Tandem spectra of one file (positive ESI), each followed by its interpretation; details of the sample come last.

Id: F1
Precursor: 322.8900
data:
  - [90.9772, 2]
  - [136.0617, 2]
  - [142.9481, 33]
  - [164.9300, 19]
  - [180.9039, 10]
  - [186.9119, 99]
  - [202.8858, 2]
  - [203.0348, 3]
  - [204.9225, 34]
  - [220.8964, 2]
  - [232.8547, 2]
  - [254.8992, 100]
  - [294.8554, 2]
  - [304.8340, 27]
Reads as inorganic or metal-containing ion. (p = 0.65). tR 3.3 min.

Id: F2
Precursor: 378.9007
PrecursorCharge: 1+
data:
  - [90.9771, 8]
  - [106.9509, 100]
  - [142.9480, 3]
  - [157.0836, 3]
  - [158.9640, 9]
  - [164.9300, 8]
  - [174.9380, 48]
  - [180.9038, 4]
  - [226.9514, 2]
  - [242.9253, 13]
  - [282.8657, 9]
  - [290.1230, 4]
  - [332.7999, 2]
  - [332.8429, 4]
Reads as inorganic or metal-containing ion. (p = 0.80). tR 3.3 min.

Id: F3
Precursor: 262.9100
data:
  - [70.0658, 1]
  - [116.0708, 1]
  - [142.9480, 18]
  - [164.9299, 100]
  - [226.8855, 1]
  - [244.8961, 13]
Reads as inorganic or metal-containing ion. (p = 0.80). tR 3.4 min.

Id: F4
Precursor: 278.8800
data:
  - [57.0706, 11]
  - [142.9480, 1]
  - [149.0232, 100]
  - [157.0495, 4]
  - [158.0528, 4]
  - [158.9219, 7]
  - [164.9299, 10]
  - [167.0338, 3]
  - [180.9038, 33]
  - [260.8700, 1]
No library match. No formula scored well. Mass differences fit H3PO4 to 180.9038. By mass alone: 57.0706 C4H9+. tR 3.4 min.

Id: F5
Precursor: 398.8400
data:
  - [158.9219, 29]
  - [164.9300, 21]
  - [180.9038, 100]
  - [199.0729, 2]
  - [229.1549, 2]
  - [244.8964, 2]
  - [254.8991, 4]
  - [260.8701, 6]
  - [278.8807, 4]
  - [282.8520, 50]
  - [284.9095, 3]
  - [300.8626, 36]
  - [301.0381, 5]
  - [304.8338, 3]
Reads as inorganic or metal-containing ion. (p = 0.80). tR 3.4 min.

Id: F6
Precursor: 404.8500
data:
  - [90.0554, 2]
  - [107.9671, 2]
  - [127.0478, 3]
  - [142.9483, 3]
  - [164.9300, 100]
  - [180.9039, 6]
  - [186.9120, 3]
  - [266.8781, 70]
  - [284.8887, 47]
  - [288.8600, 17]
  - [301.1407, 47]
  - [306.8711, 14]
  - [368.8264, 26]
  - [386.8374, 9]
Reads as inorganic or metal-containing ion. (p = 0.80). tR 3.4 min.

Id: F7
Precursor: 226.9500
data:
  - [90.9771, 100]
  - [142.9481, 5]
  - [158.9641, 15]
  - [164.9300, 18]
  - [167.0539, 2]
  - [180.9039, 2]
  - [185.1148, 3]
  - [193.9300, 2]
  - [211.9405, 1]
Likely salt cluster ion: C3HO4F3Na3+. (p = 0.97). tR 3.4 min.

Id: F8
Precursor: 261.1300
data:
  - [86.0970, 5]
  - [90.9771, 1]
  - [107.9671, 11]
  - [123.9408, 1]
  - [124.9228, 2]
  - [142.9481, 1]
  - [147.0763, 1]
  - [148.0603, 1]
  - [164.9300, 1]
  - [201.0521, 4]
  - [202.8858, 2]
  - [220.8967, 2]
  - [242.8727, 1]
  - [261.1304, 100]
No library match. No formula scored well. tR 3.4 min.

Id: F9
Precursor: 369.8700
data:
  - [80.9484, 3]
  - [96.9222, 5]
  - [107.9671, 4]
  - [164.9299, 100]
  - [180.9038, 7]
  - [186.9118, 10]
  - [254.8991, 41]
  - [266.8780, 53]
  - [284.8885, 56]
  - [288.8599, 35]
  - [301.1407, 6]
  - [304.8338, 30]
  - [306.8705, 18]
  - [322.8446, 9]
Reads as inorganic or metal-containing ion. (p = 0.80). tR 3.5 min.

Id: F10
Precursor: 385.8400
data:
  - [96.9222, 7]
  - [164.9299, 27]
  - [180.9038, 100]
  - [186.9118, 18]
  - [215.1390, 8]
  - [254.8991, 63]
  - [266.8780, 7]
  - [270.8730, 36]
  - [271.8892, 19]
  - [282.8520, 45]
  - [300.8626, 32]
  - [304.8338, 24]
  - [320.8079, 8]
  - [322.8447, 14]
Reads as inorganic or metal-containing ion. (p = 0.80). tR 3.5 min.

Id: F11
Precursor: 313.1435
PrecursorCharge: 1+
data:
  - [90.9771, 2]
  - [91.0546, 100, "C7H7+"]
  - [92.0580, 2]
  - [97.0287, 1]
  - [107.9670, 2]
  - [136.0616, 3]
  - [142.9479, 4]
  - [149.0231, 53, "C8H5O3+"]
  - [162.0759, 3]
  - [164.9298, 53]
  - [180.9037, 1]
  - [186.9119, 1]
  - [244.8702, 3]
  - [249.9072, 2]
[M+H]+ of C19H20O4; probably Benzyl butyl phthalate, CCCCOC(=O)c1ccccc1C(=O)OCc1ccccc1 or a near isomer. Class: Benzene and substituted derivatives. A better scan would help confirm this. (p = 0.87). tR 3.5 min.
Possible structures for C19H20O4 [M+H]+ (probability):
- Benzyl butyl phthalate, CCCCOC(=O)c1ccccc1C(=O)OCc1ccccc1, p=0.87
- not listed, p=0.13

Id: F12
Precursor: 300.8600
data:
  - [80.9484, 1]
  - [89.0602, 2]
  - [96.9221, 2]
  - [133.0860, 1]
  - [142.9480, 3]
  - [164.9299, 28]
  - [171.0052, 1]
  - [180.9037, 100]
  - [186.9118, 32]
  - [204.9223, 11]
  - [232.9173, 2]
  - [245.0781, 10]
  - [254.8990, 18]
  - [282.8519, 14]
Reads as inorganic or metal-containing ion. (p = 0.65). tR 3.5 min.

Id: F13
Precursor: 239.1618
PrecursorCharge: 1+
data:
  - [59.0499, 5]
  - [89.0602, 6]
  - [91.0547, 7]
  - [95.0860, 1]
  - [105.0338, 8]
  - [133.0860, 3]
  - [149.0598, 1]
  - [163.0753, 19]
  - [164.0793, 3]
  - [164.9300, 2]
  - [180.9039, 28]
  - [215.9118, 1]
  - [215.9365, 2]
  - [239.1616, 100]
Likely formula C12H24O3 ([M+Na]+, ion C12H24NaO3+). tR 3.5 min.

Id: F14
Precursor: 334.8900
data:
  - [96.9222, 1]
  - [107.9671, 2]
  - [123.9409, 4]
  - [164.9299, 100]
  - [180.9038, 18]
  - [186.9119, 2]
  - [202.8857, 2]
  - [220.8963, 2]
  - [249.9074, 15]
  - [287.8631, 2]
Reads as inorganic or metal-containing ion. (p = 0.80). tR 3.6 min.

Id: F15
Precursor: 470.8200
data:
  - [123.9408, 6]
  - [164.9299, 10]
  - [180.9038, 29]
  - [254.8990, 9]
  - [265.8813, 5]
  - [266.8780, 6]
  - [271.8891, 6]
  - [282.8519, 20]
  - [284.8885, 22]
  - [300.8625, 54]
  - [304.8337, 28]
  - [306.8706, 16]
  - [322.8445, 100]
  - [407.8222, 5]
Reads as inorganic or metal-containing ion. (p = 0.65). tR 3.6 min.

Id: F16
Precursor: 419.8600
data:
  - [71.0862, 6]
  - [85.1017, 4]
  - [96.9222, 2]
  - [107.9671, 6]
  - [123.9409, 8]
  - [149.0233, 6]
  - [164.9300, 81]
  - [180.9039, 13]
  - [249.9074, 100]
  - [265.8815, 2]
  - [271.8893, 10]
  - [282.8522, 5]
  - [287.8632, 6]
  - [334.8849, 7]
Reads as inorganic or metal-containing ion. (p = 0.80). tR 3.6 min.

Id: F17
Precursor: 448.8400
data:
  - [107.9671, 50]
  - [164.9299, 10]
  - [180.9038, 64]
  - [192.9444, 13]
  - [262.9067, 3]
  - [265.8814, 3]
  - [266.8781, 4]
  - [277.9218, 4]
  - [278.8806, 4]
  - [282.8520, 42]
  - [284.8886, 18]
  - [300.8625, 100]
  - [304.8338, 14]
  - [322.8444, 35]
Reads as inorganic or metal-containing ion. (p = 0.65). tR 3.7 min.

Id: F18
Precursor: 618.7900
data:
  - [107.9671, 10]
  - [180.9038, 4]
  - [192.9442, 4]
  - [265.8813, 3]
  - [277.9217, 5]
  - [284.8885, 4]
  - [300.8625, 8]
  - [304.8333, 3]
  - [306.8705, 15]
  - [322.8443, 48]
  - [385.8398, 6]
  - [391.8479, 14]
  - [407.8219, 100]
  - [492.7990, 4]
Reads as inorganic or metal-containing ion. (p = 0.65). tR 3.7 min.

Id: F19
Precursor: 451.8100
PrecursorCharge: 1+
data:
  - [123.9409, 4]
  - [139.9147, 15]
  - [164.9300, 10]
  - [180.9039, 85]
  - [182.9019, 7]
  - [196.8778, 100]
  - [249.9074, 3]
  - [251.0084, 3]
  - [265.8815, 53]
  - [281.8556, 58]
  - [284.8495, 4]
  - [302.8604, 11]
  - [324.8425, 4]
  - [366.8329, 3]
Reads as inorganic or metal-containing ion. (p = 0.80). tR 3.7 min.

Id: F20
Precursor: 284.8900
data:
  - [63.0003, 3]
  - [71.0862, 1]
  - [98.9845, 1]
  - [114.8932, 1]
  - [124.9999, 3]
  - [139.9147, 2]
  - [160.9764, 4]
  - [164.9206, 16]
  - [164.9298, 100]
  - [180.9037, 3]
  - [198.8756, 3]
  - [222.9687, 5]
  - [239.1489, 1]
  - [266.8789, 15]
Reads as inorganic or metal-containing ion. (p = 0.80). tR 3.7 min.

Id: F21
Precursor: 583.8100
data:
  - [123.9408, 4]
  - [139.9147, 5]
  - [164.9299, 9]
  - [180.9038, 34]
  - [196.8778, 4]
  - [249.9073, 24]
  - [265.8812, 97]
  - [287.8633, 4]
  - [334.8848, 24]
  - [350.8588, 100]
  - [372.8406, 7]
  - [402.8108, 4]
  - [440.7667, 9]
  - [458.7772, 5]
Reads as inorganic or metal-containing ion. (p = 0.80). tR 3.7 min.

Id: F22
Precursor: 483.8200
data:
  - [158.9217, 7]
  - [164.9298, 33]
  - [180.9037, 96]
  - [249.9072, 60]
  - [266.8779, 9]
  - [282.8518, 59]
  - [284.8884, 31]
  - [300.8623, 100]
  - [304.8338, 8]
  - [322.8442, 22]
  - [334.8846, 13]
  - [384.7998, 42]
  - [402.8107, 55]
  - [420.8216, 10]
Reads as inorganic or metal-containing ion. (p = 0.65). tR 3.8 min.

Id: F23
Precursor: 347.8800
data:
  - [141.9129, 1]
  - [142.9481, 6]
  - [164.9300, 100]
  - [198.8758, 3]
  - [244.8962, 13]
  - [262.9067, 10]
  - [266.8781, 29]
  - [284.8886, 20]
Reads as inorganic or metal-containing ion. (p = 0.80). tR 3.8 min.

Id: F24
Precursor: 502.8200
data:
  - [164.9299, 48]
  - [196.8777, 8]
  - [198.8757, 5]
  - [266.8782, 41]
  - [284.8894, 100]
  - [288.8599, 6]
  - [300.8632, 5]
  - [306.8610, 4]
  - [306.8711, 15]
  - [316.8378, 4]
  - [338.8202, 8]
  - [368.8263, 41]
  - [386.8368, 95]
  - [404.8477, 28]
Reads as inorganic or metal-containing ion. (p = 0.80). tR 3.8 min.

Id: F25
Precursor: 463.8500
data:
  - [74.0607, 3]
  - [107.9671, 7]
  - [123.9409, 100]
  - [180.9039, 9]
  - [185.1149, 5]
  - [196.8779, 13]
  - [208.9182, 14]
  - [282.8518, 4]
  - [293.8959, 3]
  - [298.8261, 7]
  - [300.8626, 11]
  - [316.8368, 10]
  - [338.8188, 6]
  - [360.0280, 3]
Reads as inorganic or metal-containing ion. (p = 0.65). tR 3.8 min.

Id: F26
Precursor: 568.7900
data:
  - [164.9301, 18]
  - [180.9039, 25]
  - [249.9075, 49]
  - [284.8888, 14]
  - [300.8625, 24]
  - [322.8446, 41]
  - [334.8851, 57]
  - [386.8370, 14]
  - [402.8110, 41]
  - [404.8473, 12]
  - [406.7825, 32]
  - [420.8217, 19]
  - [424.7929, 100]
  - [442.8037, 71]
Reads as inorganic or metal-containing ion. (p = 0.65). tR 3.8 min.

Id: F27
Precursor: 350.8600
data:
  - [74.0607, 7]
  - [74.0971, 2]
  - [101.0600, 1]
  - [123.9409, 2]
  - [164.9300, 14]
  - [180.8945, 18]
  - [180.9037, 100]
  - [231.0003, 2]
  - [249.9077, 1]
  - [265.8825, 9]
Reads as inorganic or metal-containing ion. (p = 0.80). tR 3.8 min.

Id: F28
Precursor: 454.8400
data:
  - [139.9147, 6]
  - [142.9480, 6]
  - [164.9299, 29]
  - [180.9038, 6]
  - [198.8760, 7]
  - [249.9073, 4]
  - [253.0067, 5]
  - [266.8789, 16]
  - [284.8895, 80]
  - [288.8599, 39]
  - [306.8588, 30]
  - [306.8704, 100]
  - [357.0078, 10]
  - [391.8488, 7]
Reads as inorganic or metal-containing ion. (p = 0.80). tR 3.8 min.

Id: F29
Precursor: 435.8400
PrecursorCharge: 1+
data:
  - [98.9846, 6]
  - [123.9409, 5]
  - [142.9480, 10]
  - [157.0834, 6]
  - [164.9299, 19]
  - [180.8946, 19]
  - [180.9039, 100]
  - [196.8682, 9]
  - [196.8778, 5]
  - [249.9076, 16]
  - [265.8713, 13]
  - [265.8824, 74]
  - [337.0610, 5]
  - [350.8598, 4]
Reads as inorganic or metal-containing ion. (p = 0.80). tR 3.9 min.

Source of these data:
Sample origin: Aspergillus nidulans
MS platform: Q Exactive
Preparation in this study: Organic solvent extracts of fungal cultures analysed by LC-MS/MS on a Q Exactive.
Extract: organic solvent extract
Strain: FGSC A4
Genotype: wild type
Project: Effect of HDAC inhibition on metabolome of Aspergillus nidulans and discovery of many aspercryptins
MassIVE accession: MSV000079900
